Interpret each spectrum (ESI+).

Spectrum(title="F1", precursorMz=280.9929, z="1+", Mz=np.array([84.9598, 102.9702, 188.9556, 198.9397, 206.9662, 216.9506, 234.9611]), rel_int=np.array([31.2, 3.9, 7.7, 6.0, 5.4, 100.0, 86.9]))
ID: Likely inorganic or metal-containing ion. Estimated probability 0.80. It comes off at 0.6 min.

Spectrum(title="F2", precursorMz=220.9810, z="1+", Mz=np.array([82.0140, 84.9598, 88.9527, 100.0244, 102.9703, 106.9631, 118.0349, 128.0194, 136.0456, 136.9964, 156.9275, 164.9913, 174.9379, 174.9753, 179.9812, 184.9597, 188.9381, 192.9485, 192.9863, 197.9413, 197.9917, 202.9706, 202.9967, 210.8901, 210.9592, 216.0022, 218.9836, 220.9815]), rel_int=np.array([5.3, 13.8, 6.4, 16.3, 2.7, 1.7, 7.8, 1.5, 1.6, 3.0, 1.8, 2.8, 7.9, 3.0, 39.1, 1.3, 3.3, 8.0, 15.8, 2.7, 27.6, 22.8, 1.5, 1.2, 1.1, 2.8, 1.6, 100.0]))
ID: Likely inorganic or metal-containing ion. A better scan would help confirm this. Estimated probability 0.78. It comes off at 0.6 min.

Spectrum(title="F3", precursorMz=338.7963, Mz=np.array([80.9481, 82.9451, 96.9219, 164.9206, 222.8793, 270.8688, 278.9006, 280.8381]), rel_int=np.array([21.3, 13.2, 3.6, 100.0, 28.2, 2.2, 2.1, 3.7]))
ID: Likely inorganic or metal-containing ion. Estimated probability 0.80. It comes off at 0.7 min.

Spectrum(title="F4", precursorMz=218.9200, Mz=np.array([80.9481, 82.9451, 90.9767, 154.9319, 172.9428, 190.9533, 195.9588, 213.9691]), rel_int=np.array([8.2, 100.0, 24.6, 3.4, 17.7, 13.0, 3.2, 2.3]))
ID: Tentative composition C3HCl2F3NaO2+. Estimated probability 0.58. It comes off at 1.0 min.
Peak formulas, by exact mass: 82.9451: CHCl2+
Chance of each structure for C3HCl2F3O2 [M+Na]+: dichloromethyl 2,2,2-trifluoroacetate, O=C(OC(Cl)Cl)C(F)(F)F 0.36; none of these 0.64

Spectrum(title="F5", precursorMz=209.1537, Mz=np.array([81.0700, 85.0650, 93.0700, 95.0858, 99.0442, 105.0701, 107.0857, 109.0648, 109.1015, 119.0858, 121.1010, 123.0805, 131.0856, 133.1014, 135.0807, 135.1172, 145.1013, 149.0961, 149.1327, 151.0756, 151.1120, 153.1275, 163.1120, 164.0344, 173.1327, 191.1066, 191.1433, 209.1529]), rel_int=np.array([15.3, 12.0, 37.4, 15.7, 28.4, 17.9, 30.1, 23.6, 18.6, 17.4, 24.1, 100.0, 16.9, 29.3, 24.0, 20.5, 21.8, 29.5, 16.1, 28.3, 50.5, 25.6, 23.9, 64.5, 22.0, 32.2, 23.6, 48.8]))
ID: C13H21O2+; most likely C13H20O2 as [M+H]+. No structure assigned. Estimated probability 0.84. It comes off at 6.0 min.
Peak formulas, by exact mass: 81.0700: C6H9+; 85.0650: C5H9O+; 93.0700: C7H9+; 95.0858: C7H11+; 99.0442: C5H7O2+; 105.0701: C8H9+; 107.0857: C8H11+; 109.0648: C7H9O+; 109.1015: C8H13+; 119.0858: C9H11+ loss of C4H10O2; 121.1010: C9H13+ loss of C4H8O2; 123.0805: C8H11O+ loss of C5H10O; 131.0856: C10H11+ loss of C3H10O2; 133.1014: C10H13+ loss of C3H8O2; 135.0807: C9H11O+ loss of C4H10O; 135.1172: C10H15+ loss of C3H6O2; 145.1013: C11H13+ loss of C2H8O2; 149.0961: C10H13O+ loss of C3H8O; 149.1327: C11H17+ loss of C2H4O2; 151.0756: C9H11O2+ loss of C4H10; 151.1120: C10H15O+ loss of C3H6O; 153.1275: C10H17O+ loss of C3H4O; 163.1120: C11H15O+ loss of C2H6O; 173.1327: C13H17+ loss of 2 H2O; 191.1433: C13H19O+ loss of H2O; 209.1529: C13H21O2+ (precursor)
Chance of each structure for C13H20O2 [M+H]+: CC(=O)C=CC12OC1(C)CCCC2(C)C 0.39; hydroxy-beta-ionone, CC(=O)C=CC1=C(C)CC(O)CC1(C)C 0.11; none of these 0.50

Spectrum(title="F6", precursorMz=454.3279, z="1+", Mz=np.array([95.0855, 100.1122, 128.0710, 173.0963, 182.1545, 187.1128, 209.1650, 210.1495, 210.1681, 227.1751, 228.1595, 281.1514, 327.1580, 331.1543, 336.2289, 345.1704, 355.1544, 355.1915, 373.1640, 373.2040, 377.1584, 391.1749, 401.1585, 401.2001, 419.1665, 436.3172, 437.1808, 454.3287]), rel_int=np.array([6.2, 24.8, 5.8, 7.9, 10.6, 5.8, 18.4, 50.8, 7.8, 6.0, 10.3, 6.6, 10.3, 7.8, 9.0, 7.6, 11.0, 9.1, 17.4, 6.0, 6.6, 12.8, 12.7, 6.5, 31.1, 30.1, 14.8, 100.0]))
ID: Neutral losses: H2O to 436.3172. Low-mass fragments fit 128.0710 C6H10NO2+, 100.1122 C6H14N+, 95.0855 C7H11+. It comes off at 6.1 min.

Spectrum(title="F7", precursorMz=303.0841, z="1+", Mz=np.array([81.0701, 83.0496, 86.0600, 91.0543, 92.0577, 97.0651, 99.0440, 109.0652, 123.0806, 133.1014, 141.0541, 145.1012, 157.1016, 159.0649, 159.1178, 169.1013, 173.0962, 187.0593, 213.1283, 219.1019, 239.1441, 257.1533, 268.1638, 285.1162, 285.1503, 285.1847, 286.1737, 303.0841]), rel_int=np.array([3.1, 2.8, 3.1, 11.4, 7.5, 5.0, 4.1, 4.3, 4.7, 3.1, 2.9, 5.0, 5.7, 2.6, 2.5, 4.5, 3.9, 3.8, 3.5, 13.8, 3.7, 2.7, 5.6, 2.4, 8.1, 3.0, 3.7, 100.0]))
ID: Tentative composition C14H16NaO6+. Estimated probability 0.55. It comes off at 6.3 min.
Peak formulas, by exact mass: 81.0701: C6H9+; 83.0496: C5H7O+; 91.0543: C7H7+; 97.0651: C6H9O+; 99.0440: C5H7O2+; 109.0652: C7H9O+; 123.0806: C8H11O+; 133.1014: C10H13+; 141.0541: C7H9O3+; 145.1012: C11H13+; 157.1016: C12H13+; 159.0649: C7H11O4+; 173.0962: C12H13O+; 187.0593: C8H11O5+; 219.1019: C13H15O3+ loss of CHNaO3; 303.0841: C14H16NaO6+ (precursor)

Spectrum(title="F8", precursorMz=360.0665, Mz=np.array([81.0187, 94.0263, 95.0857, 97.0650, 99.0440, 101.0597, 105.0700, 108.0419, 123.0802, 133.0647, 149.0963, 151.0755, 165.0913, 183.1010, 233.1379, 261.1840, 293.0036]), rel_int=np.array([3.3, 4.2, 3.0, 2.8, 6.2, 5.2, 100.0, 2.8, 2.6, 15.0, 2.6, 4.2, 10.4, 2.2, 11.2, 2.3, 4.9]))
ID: Low-mass fragments fit 105.0700 C8H9+, 101.0597 C5H9O2+, 99.0440 C5H7O2+. It comes off at 8.1 min.

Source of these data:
Source given for the study: environmental samples
MS platform: Q Exactive
Setting: coral reef
Material: reef water dissolved organic matter
Project: Moorea2021 Diel PearlJam Recharge
